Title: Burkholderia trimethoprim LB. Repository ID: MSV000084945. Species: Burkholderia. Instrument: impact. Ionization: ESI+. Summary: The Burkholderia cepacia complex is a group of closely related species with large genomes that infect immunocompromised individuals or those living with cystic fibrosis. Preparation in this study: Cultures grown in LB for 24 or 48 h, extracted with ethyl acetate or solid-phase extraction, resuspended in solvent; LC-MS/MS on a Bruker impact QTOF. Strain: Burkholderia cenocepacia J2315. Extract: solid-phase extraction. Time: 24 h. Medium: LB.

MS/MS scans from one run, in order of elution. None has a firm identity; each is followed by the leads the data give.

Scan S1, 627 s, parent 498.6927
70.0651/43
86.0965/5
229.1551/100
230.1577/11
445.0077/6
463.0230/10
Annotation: Fragments with one fitting formula: 86.0965 C5H12N+, 70.0651 C4H8N+. Often a marker: 70.0651 (proline immonium); isomers are possible. No confident formula. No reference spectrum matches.

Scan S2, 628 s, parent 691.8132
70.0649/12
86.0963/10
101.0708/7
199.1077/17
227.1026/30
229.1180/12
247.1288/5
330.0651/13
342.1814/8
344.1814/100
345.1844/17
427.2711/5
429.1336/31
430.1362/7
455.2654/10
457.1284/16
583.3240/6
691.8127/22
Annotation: Fragments with one fitting formula: 101.0708 C4H9N2O+, 86.0963 C5H12N+, 70.0649 C4H8N+. No confident formula. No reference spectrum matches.

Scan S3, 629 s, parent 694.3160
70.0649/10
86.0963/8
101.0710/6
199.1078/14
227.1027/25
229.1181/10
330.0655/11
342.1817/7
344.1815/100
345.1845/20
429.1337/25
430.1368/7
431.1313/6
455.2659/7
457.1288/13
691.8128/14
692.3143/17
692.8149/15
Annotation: Fragments with one fitting formula: 101.0710 C4H9N2O+, 86.0963 C5H12N+, 70.0649 C4H8N+. No confident formula. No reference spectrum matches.

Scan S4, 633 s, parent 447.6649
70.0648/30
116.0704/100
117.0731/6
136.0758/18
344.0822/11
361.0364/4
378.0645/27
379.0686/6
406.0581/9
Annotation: Fragments with one fitting formula: 136.0758 C8H10NO+, 116.0704 C5H10NO2+, 70.0648 C4H8N+. Often a marker: 136.0758 (tyrosine immonium), 70.0648 (proline immonium); isomers are possible. No confident formula. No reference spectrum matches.

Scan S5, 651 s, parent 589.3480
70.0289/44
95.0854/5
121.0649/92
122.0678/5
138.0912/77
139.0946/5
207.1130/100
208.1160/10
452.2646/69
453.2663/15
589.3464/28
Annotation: Ranked ion formulas (unconfirmed): C32H49N2O8+ (score 0.52, explains 86%). Under C32H49N2O8+: peaks explained: 452.2646 C24H38NO7+, 207.1130 C11H15N2O2+, 138.0912 C8H12NO+, 121.0649 C8H9O+, 95.0854 C7H11+, 70.0289 C3H4NO+. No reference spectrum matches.

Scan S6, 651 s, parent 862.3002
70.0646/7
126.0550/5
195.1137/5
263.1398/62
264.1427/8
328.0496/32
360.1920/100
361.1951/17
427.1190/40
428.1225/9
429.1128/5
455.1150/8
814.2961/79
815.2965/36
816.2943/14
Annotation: Losses from the precursor: CH2O2 to 816.2943, CH4S to 814.2961. Fragments with one fitting formula: 126.0550 C6H8NO2+, 70.0646 C4H8N+. No confident formula. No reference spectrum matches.

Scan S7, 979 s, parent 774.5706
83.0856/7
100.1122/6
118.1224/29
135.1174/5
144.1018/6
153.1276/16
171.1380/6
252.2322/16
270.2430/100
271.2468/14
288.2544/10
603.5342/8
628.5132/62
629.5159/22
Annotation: [M+H]+ of C42H79NO11; a weak lead is Rhizoleucinoside, CCCCCCCC(CC(=O)NC(CO)CC(C)C)OC(=O)CC(CCCCCCC)OC(=O)CC(CCCCCCC)OC1OC(C)C(O)C(O)C1O or something close to it. Likely class: Fatty Acyls.
Chance of each structure for C42H79NO11 [M+H]+: Rhizoleucinoside, CCCCCCCC(CC(=O)NC(CO)CC(C)C)OC(=O)CC(CCCCCCC)OC(=O)CC(CCCCCCC)OC1OC(C)C(O)C(O)C1O: 0.51; something else: 0.49
Fragment ions: 83.0856 = C6H11+; 100.1122 = C6H14N+; 118.1224 = C6H16NO+; 135.1174 = C10H15+; 144.1018 = C7H14NO2+; 153.1276 = C10H17O+; 171.1380 = C10H19O2+; 252.2322 = C16H30NO+; 270.2430 = C16H32NO2+; 288.2544 = C16H34NO3+; 603.5342 = C39H71O4+; 628.5132 = C36H70NO7+

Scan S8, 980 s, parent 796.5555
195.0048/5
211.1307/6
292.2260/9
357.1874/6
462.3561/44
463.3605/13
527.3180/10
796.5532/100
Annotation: [M+Na]+ of C42H79NO11; a weak lead is Rhizoleucinoside, CCCCCCCC(CC(=O)NC(CO)CC(C)C)OC(=O)CC(CCCCCCC)OC(=O)CC(CCCCCCC)OC1OC(C)C(O)C(O)C1O or something close to it. Likely class: Fatty Acyls.
Chance of each structure for C42H79NO11 [M+Na]+: Rhizoleucinoside, CCCCCCCC(CC(=O)NC(CO)CC(C)C)OC(=O)CC(CCCCCCC)OC(=O)CC(CCCCCCC)OC1OC(C)C(O)C(O)C1O: 0.66; something else: 0.34
Fragment ions: 211.1307 = C10H20NaO3+; 292.2260 = C18H30NO2+; 357.1874 = C16H30NaO7+; 527.3180 = C26H48NaO9+; 796.5532 = C42H79NNaO11+ (precursor)

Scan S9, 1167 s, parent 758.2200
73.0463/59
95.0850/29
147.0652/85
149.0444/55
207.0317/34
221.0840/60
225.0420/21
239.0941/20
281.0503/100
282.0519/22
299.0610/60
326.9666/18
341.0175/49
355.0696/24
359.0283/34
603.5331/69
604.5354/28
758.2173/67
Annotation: Fragments with one fitting formula: 149.0444 C5H9O5+, 147.0652 C6H11O4+, 95.0850 C7H11+. No confident formula. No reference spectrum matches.
